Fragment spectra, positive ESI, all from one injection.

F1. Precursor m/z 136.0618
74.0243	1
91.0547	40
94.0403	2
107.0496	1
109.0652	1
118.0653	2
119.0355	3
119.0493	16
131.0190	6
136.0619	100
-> Composition C5H6N5+; not identified further. RT 18 s.

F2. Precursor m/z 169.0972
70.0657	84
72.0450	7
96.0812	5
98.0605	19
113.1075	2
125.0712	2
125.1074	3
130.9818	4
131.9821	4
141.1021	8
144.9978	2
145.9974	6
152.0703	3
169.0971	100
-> [M+H]+ of C8H12N2O2, probably Cyclo(-Ala-Pro), CC1N=C(O)C2CCCN2C1=O. Likely class: Carboxylic acids and derivatives. RT 26 s.
Fragment ions: 169.0971 precursor | 141.1021 C7H13N2O+ loss of CO | 98.0605 C5H8NO+ loss of C3H5NO | 96.0812 C6H10N+ loss of C2H3NO2 | 72.0450 C3H6NO+ loss of C5H7NO | 70.0657 C4H8N+ pyrrolinium (proline/pyrrolidine immonium)
Candidates for C8H12N2O2 [M+H]+, with the chance of each: Cyclo(-Ala-Pro), CC1N=C(O)C2CCCN2C1=O, p=0.70 | not listed, p=0.30

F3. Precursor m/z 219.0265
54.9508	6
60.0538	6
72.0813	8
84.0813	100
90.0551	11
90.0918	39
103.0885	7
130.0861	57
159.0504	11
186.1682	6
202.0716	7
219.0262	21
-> Small ions: 90.0551 C3H8NO2+. RT 15 s.

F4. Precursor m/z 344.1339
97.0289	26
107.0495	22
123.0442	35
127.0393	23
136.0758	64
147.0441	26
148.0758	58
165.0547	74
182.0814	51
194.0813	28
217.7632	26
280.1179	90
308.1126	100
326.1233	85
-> Likely N-Fructosyl tyrosine, O=C(O)C(Cc1ccc(O)cc1)NCC1(O)OC(CO)C(O)C1O or a close isomer (C15H21NO8, [M+H]+). Likely class: Carboxylic acids and derivatives. RT 22 s.
Fragment ions: 326.1233 C15H20NO7+ loss of H2O | 308.1126 C15H18NO6+ loss of 2 H2O | 280.1179 C14H18NO5+ loss of CH2O2 + H2O | 194.0813 C10H12NO3+ | 182.0814 C9H12NO3+ | 165.0547 C9H9O3+ | 148.0758 C9H10NO+ | 147.0441 C9H7O2+ | 136.0758 C8H10NO+ | 127.0393 C6H7O3+ | 123.0442 C7H7O2+ | 107.0495 C7H7O+ | 97.0289 C5H5O2+
Candidates for C15H21NO8 [M+H]+, with the chance of each: N-(1-deoxy-fructopyranos-1-yl)-tyrosine betaine, O=C(O)C(Cc1ccc(O)cc1)NCC1(O)OCC(O)C(O)C1O, p=0.18 | N-Fructosyl tyrosine, O=C(O)C(Cc1ccc(O)cc1)NCC1(O)OC(CO)C(O)C1O, p=0.17 | O=C(O)C(Cc1ccc(O)cc1)NCC(=O)C(O)C(O)C(O)CO, p=0.03 | not listed, p=0.62

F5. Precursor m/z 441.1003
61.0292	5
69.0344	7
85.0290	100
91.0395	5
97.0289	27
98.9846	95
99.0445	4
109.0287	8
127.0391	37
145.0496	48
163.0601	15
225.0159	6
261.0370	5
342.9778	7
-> Ion C12H26O15P+, likely [M+H]+ of C12H25O15P; structure open. RT 20 s.
Fragment ions: 261.0370 C6H14O9P+ | 225.0159 C6H10O7P+ | 163.0601 C6H11O5+ | 145.0496 C6H9O4+ | 127.0391 C6H7O3+ | 109.0287 C6H5O2+ | 99.0445 C5H7O2+ | 98.9846 H4O4P+ | 97.0289 C5H5O2+ | 91.0395 C3H7O3+ | 85.0290 C4H5O2+ | 69.0344 C4H5O+ | 61.0292 C2H5O2+

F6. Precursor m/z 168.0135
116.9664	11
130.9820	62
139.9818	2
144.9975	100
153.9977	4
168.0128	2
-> Likely inorganic or metal-containing ion. This scan alone may not settle the call. RT 35 s.

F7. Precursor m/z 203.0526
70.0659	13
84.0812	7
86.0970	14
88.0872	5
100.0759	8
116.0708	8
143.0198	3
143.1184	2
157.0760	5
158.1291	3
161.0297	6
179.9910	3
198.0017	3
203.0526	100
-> Small ions: 157.0760 C10H9N2+. RT 21 s.

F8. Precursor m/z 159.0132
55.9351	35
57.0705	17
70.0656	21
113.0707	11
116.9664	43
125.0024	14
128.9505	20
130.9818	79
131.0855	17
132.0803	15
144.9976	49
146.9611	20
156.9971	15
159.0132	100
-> Likely inorganic or metal-containing ion. RT 27 s.

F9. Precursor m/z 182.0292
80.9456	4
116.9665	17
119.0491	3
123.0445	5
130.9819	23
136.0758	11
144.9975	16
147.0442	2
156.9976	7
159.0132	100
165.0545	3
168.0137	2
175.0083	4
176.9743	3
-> Likely inorganic or metal-containing ion. This scan alone may not settle the call. RT 25 s.

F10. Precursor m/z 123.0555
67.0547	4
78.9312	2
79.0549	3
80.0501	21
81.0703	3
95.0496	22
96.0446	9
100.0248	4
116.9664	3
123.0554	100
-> Composition C6H7N2O+; not identified further. RT 31 s.

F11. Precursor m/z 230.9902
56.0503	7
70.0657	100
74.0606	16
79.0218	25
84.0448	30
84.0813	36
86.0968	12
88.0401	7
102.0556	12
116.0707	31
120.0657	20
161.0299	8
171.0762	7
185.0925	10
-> No confident match or formula. RT 20 s.

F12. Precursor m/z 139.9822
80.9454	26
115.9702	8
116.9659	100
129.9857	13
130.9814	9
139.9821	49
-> Likely inorganic or metal-containing ion. RT 38 s.

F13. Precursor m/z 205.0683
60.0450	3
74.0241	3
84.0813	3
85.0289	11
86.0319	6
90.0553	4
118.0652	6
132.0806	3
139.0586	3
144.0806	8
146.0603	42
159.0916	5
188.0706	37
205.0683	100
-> Composition C6H14NaO6+; not identified further. Another ion of the same compound would help confirm this. RT 21 s.

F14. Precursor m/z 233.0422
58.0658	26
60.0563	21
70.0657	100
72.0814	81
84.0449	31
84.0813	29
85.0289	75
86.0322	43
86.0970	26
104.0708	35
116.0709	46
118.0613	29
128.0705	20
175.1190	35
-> Small ions: 128.0705 C6H10NO2+, 116.0709 C5H10NO2+, 104.0708 C4H10NO2+, 85.0289 C4H5O2+, 84.0813 C5H10N+, 84.0449 C4H6NO+. RT 17 s.

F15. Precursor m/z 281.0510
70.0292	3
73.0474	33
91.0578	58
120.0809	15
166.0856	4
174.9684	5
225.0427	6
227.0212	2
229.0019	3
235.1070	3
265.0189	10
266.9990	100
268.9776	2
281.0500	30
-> Likely siloxane background ion. RT 29 s.

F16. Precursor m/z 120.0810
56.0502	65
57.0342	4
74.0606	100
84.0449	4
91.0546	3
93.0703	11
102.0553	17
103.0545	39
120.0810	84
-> Composition C8H10N+; not identified further. RT 18 s.

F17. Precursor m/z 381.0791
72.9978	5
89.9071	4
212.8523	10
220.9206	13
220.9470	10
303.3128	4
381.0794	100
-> Likely inorganic or metal-containing ion. RT 16 s.

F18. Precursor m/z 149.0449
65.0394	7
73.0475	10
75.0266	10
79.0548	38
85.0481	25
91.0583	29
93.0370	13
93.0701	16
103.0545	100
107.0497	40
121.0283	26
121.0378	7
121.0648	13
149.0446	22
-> Small ions: 79.0548 C6H7+. RT 25 s.

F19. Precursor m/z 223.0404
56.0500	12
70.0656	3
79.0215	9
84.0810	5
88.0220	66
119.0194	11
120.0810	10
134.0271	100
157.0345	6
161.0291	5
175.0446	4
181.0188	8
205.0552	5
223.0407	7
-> Small ions: 56.0500 C3H6N+. RT 17 s.

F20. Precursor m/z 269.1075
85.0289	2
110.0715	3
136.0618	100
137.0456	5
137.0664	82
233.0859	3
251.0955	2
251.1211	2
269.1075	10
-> Precursor loses C5H8O4 to 137.0664. Small ions: 137.0456 C5H5N4O+. RT 19 s.

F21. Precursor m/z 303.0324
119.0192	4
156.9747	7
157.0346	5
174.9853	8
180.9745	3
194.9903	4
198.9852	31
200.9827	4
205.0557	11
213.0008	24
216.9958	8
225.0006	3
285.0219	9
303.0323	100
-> Precursor loses H2O to 285.0219, H3PO4 to 205.0557, C6H10O4 to 156.9747. RT 18 s.

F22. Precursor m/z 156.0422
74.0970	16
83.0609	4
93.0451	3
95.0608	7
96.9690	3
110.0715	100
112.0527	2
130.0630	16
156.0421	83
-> Composition C8H7NNaO+; not identified further. Another ion of the same compound would help confirm this. Much of the strong signal is not assigned to this ion. RT 17 s.

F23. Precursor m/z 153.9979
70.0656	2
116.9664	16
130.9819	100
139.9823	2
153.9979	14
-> Likely inorganic or metal-containing ion. RT 38 s.

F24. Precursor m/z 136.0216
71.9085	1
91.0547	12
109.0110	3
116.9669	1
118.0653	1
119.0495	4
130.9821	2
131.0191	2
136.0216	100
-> Best ion formula, uncertain: C7H6NS+. RT 31 s.

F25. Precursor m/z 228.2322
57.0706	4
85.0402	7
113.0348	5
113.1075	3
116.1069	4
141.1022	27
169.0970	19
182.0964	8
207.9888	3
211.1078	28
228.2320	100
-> Best ion formula, uncertain: C14H30NO+. This scan alone may not settle the call. RT 32 s.

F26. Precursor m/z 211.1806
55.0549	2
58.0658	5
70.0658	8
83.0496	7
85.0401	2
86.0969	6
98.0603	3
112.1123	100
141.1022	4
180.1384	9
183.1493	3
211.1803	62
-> Ion C12H23N2O+, likely [M+H]+ of C12H22N2O; structure open. RT 24 s.
Fragment ions: 211.1803 precursor | 180.1384 C11H18NO+ loss of CH5N | 112.1123 C7H14N+ loss of C5H9NO | 86.0969 C5H12N+ | 83.0496 C5H7O+ | 70.0658 C4H8N+ | 58.0658 C3H8N+

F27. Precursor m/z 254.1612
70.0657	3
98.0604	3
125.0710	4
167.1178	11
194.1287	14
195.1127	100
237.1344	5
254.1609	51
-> [M+H]+ of C11H19N5O2; a weak lead is Verpacamide A, NC(N)=NCCCC1NC(=O)C2CCCN2C1=O or something close to it. Likely class: Carboxylic acids and derivatives. RT 17 s.
Fragment ions: 254.1609 precursor | 237.1344 C11H17N4O2+ loss of NH3 | 195.1127 C10H15N2O2+ loss of CH5N3 | 194.1287 C10H16N3O+ loss of CH4N2O | 167.1178 C9H15N2O+ loss of C2H5N3O | 125.0710 C6H9N2O+
Candidates for C11H19N5O2 [M+H]+, with the chance of each: Verpacamide A, NC(N)=NCCCC1NC(=O)C2CCCN2C1=O, p=0.60 | not listed, p=0.40

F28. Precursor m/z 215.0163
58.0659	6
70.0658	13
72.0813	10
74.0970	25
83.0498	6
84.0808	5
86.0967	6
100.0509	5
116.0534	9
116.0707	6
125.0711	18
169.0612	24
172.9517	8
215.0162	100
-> Likely inorganic or metal-containing ion. This scan alone may not settle the call. RT 20 s.

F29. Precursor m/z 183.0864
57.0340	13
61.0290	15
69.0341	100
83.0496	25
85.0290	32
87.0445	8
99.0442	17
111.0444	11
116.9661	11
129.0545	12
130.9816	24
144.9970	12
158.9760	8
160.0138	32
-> [M+H]+ of C6H14O6; a weak lead is Mannitol, OCC(O)C(O)C(O)C(O)CO or something close to it. RT 30 s.
Fragment ions: 129.0545 C6H9O3+ loss of 3 H2O | 111.0444 C6H7O2+ loss of H8O4 | 99.0442 C5H7O2+ loss of CH8O4 | 87.0445 C4H7O2+ loss of C2H8O4 | 85.0290 C4H5O2+ loss of C2H10O4 | 83.0496 C5H7O+ | 69.0341 C4H5O+ | 61.0290 C2H5O2+ | 57.0340 C3H5O+
Candidates for C6H14O6 [M+H]+, with the chance of each: Mannitol, OCC(O)C(O)C(O)C(O)CO, p=0.67 | 3-[(1S)-1,2-dihydroxyethoxy]butane-1,2,4-triol, OCC(O)OC(CO)C(O)CO, p=0.04 | hexane-1,1,2,3,4,6-hexol, OCCC(O)C(O)C(O)C(O)O, p=0.04 | hexane-1,1,2,4,5,6-hexol, OCC(O)C(O)CC(O)C(O)O, p=0.03 | not listed, p=0.22

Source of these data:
The study covers: Botrytis cinerea, Bacillus subtilis
Mass spectrometer: Q Exactive HF
Sample: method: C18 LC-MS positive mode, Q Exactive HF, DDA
Data set: Botrytis-Bacillus - Interaction
Keywords: Biofilm, microbial ecology, Un-targeted Metabolomics
Accession: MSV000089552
